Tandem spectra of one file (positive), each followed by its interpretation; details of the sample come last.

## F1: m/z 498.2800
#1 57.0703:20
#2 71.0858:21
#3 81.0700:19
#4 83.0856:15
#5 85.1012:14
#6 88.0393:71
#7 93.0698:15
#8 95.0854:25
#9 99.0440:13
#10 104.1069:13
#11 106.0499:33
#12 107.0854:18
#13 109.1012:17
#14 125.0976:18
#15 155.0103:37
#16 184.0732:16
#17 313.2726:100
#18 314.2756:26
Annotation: Tentatively the lipid LPS 16:0 (C22H44NO9P, [M+H]+). This scan alone may not settle the call. Retention 310 s.
Peak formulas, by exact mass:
313.2726: C19H37O3+
184.0732: C5H15NO4P+
155.0103: C3H8O5P+
109.1012: C8H13+
107.0854: C8H11+
106.0499: C3H8NO3+
104.1069: C5H14NO+
99.0440: C5H7O2+
95.0854: C7H11+
93.0698: C7H9+
88.0393: C3H6NO2+
85.1012: C6H13+
83.0856: C6H11+
81.0700: C6H9+
71.0858: C5H11+
57.0703: C4H9+

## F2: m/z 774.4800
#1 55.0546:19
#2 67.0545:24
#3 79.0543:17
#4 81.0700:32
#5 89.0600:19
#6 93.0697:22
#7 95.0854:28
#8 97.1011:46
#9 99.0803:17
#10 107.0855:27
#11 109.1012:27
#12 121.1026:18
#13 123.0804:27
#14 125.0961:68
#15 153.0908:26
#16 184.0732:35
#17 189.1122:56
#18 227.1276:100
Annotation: Low-mass fragments fit 109.1012 C8H13+, 107.0855 C8H11+, 97.1011 C7H13+, 95.0854 C7H11+, 93.0697 C7H9+, 89.0600 C4H9O2+, 81.0700 C6H9+, 79.0543 C6H7+, 67.0545 C5H7+, 55.0546 C4H7+. Possible markers: 89.0600 (polyethylene glycol unit). No formula scored well. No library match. Retention 310 s.

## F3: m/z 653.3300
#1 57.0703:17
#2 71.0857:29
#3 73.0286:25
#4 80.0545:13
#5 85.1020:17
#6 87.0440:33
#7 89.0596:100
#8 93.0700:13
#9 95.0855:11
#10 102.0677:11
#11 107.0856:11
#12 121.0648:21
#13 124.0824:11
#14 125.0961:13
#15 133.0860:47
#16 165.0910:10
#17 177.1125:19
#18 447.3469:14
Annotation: Low-mass fragments fit 107.0856 C8H11+, 95.0855 C7H11+, 93.0700 C7H9+, 89.0596 C4H9O2+, 87.0440 C4H7O2+, 85.1020 C6H13+, 73.0286 C3H5O2+, 71.0857 C5H11+, 57.0703 C4H9+. Possible markers: 89.0596 (polyethylene glycol unit). Formula candidates: C37H49O10+, score 0.19. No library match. Retention 311 s.

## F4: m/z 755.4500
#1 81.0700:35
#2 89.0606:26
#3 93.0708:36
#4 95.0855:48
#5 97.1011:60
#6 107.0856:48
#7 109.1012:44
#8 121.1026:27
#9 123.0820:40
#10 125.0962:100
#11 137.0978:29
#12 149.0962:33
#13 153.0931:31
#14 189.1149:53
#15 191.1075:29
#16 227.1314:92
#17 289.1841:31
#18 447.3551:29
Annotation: Low-mass fragments fit 121.1026 C9H13+, 109.1012 C8H13+, 107.0856 C8H11+, 97.1011 C7H13+, 95.0855 C7H11+, 93.0708 C7H9+, 89.0606 C4H9O2+, 81.0700 C6H9+. Possible markers: 89.0606 (polyethylene glycol unit). No formula scored well. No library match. Retention 311 s.

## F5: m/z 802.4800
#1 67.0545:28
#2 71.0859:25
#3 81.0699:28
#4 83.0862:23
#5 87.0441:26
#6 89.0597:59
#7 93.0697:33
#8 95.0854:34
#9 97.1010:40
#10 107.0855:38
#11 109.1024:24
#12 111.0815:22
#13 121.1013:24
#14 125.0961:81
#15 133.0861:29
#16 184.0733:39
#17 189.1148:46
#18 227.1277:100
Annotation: Low-mass fragments fit 121.1013 C9H13+, 111.0815 C7H11O+, 109.1024 C8H13+, 107.0855 C8H11+, 97.1010 C7H13+, 95.0854 C7H11+, 93.0697 C7H9+, 89.0597 C4H9O2+, 87.0441 C4H7O2+, 83.0862 C6H11+, 81.0699 C6H9+, 71.0859 C5H11+, 67.0545 C5H7+. Possible markers: 89.0597 (polyethylene glycol unit). No formula scored well. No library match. Retention 311 s.

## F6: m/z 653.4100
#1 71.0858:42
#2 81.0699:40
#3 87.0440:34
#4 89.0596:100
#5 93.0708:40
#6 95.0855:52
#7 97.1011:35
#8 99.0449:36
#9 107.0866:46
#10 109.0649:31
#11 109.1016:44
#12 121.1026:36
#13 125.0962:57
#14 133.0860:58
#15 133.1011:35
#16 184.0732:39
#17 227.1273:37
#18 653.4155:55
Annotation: Low-mass fragments fit 133.1011 C10H13+, 109.1016 C8H13+, 107.0866 C8H11+, 99.0449 C5H7O2+, 97.1011 C7H13+, 95.0855 C7H11+, 93.0708 C7H9+, 89.0596 C4H9O2+, 87.0440 C4H7O2+, 81.0699 C6H9+, 71.0858 C5H11+. Possible markers: 89.0596 (polyethylene glycol unit). Formula candidates: C32H61O13+, score 0.31. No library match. Retention 318 s.

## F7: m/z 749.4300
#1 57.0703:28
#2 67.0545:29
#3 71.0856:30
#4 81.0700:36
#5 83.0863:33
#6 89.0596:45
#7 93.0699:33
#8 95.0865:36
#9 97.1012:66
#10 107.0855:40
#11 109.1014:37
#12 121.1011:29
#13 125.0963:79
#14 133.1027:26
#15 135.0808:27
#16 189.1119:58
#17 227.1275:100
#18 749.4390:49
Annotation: Low-mass fragments fit 121.1011 C9H13+, 109.1014 C8H13+, 107.0855 C8H11+, 97.1012 C7H13+, 95.0865 C7H11+, 93.0699 C7H9+, 89.0596 C4H9O2+, 83.0863 C6H11+, 81.0700 C6H9+, 71.0856 C5H11+, 67.0545 C5H7+, 57.0703 C4H9+. Possible markers: 89.0596 (polyethylene glycol unit). Formula candidates: C37H65O15+, score 0.24. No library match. Retention 321 s.

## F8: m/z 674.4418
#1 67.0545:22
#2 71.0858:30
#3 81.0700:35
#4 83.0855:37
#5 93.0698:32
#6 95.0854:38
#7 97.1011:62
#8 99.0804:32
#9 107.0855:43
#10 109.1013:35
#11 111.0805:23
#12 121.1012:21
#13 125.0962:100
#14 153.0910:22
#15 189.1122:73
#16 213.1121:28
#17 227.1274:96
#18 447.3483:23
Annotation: Low-mass fragments fit 121.1012 C9H13+, 109.1013 C8H13+, 107.0855 C8H11+, 97.1011 C7H13+, 95.0854 C7H11+, 93.0698 C7H9+, 83.0855 C6H11+, 81.0700 C6H9+, 71.0858 C5H11+, 67.0545 C5H7+. No formula scored well. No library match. Retention 321 s.

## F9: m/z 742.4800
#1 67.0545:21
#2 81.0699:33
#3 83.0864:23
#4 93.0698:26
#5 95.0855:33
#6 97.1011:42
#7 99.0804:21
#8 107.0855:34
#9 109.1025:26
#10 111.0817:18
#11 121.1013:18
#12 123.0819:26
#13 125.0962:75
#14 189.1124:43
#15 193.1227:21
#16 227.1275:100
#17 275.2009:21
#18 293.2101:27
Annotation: Tentative composition C38H74KNO8P+. This ion alone may not settle the call. Retention 322 s.
Peak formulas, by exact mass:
293.2101: C18H29O3+
275.2009: C18H27O2+
227.1275: C12H19O4+
193.1227: C12H17O2+
189.1124: C9H17O4+
121.1013: C9H13+
111.0817: C7H11O+
109.1025: C8H13+
107.0855: C8H11+
99.0804: C6H11O+
97.1011: C7H13+
95.0855: C7H11+
93.0698: C7H9+
83.0864: C6H11+
81.0699: C6H9+
67.0545: C5H7+

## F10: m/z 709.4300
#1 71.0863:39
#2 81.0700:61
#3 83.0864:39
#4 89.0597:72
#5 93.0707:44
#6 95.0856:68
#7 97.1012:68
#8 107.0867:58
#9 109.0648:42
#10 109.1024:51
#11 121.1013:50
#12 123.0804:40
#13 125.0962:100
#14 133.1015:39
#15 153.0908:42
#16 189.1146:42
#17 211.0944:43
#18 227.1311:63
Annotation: Low-mass fragments fit 133.1015 C10H13+, 121.1013 C9H13+, 109.1024 C8H13+, 107.0867 C8H11+, 97.1012 C7H13+, 95.0856 C7H11+, 93.0707 C7H9+, 89.0597 C4H9O2+, 83.0864 C6H11+, 81.0700 C6H9+, 71.0863 C5H11+. Possible markers: 89.0597 (polyethylene glycol unit). No formula scored well. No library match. Retention 326 s.

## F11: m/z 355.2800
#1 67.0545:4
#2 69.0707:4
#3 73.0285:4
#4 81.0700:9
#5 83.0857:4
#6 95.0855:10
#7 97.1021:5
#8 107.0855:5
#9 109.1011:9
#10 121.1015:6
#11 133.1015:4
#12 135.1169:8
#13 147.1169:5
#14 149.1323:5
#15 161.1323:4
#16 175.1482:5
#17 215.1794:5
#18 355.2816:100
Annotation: Tentatively 2-[2-(2-tridecoxyethoxy)ethoxy]ethanol, CCCCCCCCCCCCCOCCOCCOCCO or a related isomer (C19H40O4, [M+Na]+). Class: Organooxygen compounds. This ion alone may not settle the call. Retention 327 s.
Peak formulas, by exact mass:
355.2816: C19H40NaO4+ precursor
175.1482: C13H19+
161.1323: C12H17+
149.1323: C11H17+
147.1169: C11H15+
135.1169: C10H15+
133.1015: C10H13+
121.1015: C9H13+
109.1011: C8H13+
107.0855: C8H11+
97.1021: C7H13+
95.0855: C7H11+
83.0857: C6H11+
81.0700: C6H9+
73.0285: C3H5O2+
69.0707: C5H9+
67.0545: C5H7+

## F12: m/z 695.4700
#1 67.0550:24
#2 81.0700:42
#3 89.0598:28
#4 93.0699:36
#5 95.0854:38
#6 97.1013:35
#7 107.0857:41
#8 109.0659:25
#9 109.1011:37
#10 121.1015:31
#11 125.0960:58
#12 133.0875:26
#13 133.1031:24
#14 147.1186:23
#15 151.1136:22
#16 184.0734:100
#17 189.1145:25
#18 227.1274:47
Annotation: Low-mass fragments fit 121.1015 C9H13+, 109.1011 C8H13+, 109.0659 C7H9O+, 107.0857 C8H11+, 97.1013 C7H13+, 95.0854 C7H11+, 93.0699 C7H9+, 89.0598 C4H9O2+, 81.0700 C6H9+, 67.0550 C5H7+. Possible markers: 89.0598 (polyethylene glycol unit). No formula scored well. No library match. Retention 331 s.

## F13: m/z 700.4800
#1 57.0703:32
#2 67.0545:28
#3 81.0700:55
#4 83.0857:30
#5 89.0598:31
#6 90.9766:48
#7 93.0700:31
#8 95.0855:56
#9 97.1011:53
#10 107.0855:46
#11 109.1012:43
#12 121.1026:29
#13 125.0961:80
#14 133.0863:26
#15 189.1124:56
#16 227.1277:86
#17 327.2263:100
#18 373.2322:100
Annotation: Low-mass fragments fit 121.1026 C9H13+, 109.1012 C8H13+, 107.0855 C8H11+, 97.1011 C7H13+, 95.0855 C7H11+, 93.0700 C7H9+, 89.0598 C4H9O2+, 83.0857 C6H11+, 81.0700 C6H9+, 67.0545 C5H7+, 57.0703 C4H9+. Possible markers: 89.0598 (polyethylene glycol unit). No formula scored well. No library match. Retention 332 s.

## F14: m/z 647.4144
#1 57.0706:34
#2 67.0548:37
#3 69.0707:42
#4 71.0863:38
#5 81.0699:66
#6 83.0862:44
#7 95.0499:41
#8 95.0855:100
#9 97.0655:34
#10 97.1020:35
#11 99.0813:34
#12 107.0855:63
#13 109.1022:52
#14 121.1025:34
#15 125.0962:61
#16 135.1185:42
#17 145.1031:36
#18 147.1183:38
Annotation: Low-mass fragments fit 121.1025 C9H13+, 109.1022 C8H13+, 107.0855 C8H11+, 99.0813 C6H11O+, 97.1020 C7H13+, 95.0855 C7H11+, 83.0862 C6H11+, 81.0699 C6H9+, 71.0863 C5H11+, 69.0707 C5H9+, 67.0548 C5H7+, 57.0706 C4H9+. No formula scored well. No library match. Retention 333 s.

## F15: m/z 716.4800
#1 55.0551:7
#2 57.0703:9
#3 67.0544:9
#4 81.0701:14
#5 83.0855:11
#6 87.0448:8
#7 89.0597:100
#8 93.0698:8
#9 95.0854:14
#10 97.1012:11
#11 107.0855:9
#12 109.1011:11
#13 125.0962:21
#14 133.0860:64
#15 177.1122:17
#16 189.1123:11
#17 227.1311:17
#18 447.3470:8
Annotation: Low-mass fragments fit 109.1011 C8H13+, 107.0855 C8H11+, 97.1012 C7H13+, 95.0854 C7H11+, 93.0698 C7H9+, 89.0597 C4H9O2+, 87.0448 C4H7O2+, 83.0855 C6H11+, 81.0701 C6H9+, 67.0544 C5H7+, 57.0703 C4H9+, 55.0551 C4H7+. Possible markers: 89.0597 (polyethylene glycol unit). No formula scored well. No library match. Retention 334 s.

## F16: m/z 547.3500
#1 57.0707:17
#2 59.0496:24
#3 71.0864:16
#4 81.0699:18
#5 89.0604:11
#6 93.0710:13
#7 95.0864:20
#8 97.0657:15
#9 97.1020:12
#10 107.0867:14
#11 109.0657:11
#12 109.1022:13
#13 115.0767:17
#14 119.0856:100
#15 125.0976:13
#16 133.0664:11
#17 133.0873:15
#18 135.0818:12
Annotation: Low-mass fragments fit 119.0856 C9H11+, 115.0767 C6H11O2+, 109.1022 C8H13+, 109.0657 C7H9O+, 107.0867 C8H11+, 97.1020 C7H13+, 97.0657 C6H9O+, 95.0864 C7H11+, 93.0710 C7H9+, 89.0604 C4H9O2+, 81.0699 C6H9+, 71.0864 C5H11+, 59.0496 C3H7O+, 57.0707 C4H9+. Formula candidates: C28H51O10+, score 0.08. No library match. Retention 335 s.

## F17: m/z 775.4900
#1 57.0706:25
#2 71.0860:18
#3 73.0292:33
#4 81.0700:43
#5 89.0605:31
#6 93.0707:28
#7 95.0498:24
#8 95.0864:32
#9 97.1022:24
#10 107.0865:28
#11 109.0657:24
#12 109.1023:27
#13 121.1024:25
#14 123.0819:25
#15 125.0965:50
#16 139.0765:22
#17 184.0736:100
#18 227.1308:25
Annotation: Low-mass fragments fit 121.1024 C9H13+, 109.1023 C8H13+, 109.0657 C7H9O+, 107.0865 C8H11+, 97.1022 C7H13+, 95.0864 C7H11+, 93.0707 C7H9+, 89.0605 C4H9O2+, 81.0700 C6H9+, 73.0292 C3H5O2+, 71.0860 C5H11+, 57.0706 C4H9+. Possible markers: 89.0605 (polyethylene glycol unit). No formula scored well. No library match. Retention 337 s.

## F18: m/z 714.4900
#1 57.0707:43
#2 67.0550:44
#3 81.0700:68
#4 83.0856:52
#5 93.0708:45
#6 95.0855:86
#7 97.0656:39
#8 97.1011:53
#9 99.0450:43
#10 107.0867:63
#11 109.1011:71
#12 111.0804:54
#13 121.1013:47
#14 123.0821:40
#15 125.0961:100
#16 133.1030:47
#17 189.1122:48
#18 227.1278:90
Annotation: Low-mass fragments fit 121.1013 C9H13+, 109.1011 C8H13+, 107.0867 C8H11+, 99.0450 C5H7O2+, 97.1011 C7H13+, 97.0656 C6H9O+, 95.0855 C7H11+, 93.0708 C7H9+, 83.0856 C6H11+, 81.0700 C6H9+, 67.0550 C5H7+, 57.0707 C4H9+. No formula scored well. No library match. Retention 337 s.

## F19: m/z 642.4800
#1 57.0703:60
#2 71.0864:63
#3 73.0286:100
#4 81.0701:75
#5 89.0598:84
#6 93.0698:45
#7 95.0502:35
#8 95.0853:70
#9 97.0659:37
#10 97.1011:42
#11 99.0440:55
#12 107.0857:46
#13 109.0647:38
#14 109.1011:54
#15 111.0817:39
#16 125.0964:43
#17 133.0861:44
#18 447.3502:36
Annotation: The ion is C32H68NO11+. This scan alone may not settle the call. Retention 338 s.
Peak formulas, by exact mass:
133.0861: C6H13O3+
111.0817: C7H11O+
109.1011: C8H13+
109.0647: C7H9O+
107.0857: C8H11+
99.0440: C5H7O2+
97.1011: C7H13+
97.0659: C6H9O+
95.0853: C7H11+
95.0502: C6H7O+
93.0698: C7H9+
89.0598: C4H9O2+
81.0701: C6H9+
73.0286: C3H5O2+
71.0864: C5H11+
57.0703: C4H9+

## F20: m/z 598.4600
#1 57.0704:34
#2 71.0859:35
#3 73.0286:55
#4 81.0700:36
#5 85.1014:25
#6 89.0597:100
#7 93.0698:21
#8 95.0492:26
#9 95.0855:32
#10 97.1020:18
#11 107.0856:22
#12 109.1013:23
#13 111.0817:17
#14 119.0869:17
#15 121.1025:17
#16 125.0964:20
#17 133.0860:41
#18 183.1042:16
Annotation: Low-mass fragments fit 121.1025 C9H13+, 111.0817 C7H11O+, 109.1013 C8H13+, 107.0856 C8H11+, 97.1020 C7H13+, 95.0855 C7H11+, 93.0698 C7H9+, 89.0597 C4H9O2+, 85.1014 C6H13+, 81.0700 C6H9+, 73.0286 C3H5O2+, 71.0859 C5H11+, 57.0704 C4H9+. Possible markers: 89.0597 (polyethylene glycol unit). No formula scored well. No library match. Retention 338 s.

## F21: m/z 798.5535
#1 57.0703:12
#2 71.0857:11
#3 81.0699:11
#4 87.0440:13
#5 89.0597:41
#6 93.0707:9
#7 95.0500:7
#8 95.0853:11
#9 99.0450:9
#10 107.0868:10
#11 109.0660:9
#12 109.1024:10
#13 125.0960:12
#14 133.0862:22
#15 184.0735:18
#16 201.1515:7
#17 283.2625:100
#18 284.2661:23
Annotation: Low-mass fragments fit 109.1024 C8H13+, 109.0660 C7H9O+, 107.0868 C8H11+, 99.0450 C5H7O2+, 95.0853 C7H11+, 95.0500 C6H7O+, 93.0707 C7H9+, 89.0597 C4H9O2+, 87.0440 C4H7O2+, 81.0699 C6H9+, 71.0857 C5H11+, 57.0703 C4H9+. Possible markers: 89.0597 (polyethylene glycol unit). No formula scored well. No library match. Retention 339 s.

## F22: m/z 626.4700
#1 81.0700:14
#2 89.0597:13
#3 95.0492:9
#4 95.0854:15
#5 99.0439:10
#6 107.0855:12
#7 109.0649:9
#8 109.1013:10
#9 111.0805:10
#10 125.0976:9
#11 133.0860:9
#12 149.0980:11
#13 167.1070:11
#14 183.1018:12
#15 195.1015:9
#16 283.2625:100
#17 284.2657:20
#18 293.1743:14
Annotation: Low-mass fragments fit 109.1013 C8H13+, 107.0855 C8H11+, 95.0854 C7H11+, 89.0597 C4H9O2+, 81.0700 C6H9+. No formula scored well. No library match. Retention 341 s.

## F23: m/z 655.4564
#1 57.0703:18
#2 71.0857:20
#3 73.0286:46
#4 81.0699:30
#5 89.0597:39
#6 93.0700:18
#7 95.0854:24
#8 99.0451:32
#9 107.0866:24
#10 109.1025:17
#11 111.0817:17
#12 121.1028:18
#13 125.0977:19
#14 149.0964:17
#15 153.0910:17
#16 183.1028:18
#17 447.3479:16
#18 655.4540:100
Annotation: Low-mass fragments fit 111.0817 C7H11O+, 109.1025 C8H13+, 107.0866 C8H11+, 99.0451 C5H7O2+, 95.0854 C7H11+, 93.0700 C7H9+, 89.0597 C4H9O2+, 81.0699 C6H9+, 73.0286 C3H5O2+, 71.0857 C5H11+, 57.0703 C4H9+. Possible markers: 89.0597 (polyethylene glycol unit). No formula scored well. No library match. Retention 341 s.

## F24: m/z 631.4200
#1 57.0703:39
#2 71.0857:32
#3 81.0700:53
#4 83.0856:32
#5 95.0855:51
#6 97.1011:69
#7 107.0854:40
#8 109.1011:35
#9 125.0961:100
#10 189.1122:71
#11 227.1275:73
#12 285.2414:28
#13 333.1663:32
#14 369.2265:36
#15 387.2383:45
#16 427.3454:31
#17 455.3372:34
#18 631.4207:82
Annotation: Tentative composition C37H59O8+. Retention 341 s.
Peak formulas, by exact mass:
631.4207: C37H59O8+ precursor
455.3372: C26H47O6+
427.3454: C25H47O5+
387.2383: C20H35O7+
369.2265: C20H33O6+
333.1663: C26H21+
285.2414: C17H33O3+
227.1275: C12H19O4+
189.1122: C9H17O4+
109.1011: C8H13+
107.0854: C8H11+
97.1011: C7H13+
95.0855: C7H11+
83.0856: C6H11+
81.0700: C6H9+
71.0857: C5H11+
57.0703: C4H9+

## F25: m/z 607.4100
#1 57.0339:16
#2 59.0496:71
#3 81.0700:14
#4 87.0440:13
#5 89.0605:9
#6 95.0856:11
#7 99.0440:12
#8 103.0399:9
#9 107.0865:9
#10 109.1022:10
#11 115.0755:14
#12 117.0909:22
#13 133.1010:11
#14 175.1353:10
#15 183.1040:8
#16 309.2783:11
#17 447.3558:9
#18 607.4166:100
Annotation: Low-mass fragments fit 133.1010 C10H13+, 109.1022 C8H13+, 107.0865 C8H11+, 95.0856 C7H11+, 89.0605 C4H9O2+, 87.0440 C4H7O2+, 81.0700 C6H9+, 59.0496 C3H7O+, 57.0339 C3H5O+. No formula scored well. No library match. Retention 342 s.

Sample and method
Source: Homo sapiens
Instrument: Q Exactive
Preparation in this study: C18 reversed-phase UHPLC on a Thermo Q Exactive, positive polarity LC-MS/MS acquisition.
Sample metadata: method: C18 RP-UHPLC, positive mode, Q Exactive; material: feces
Study: ONR HumanStudy
Repository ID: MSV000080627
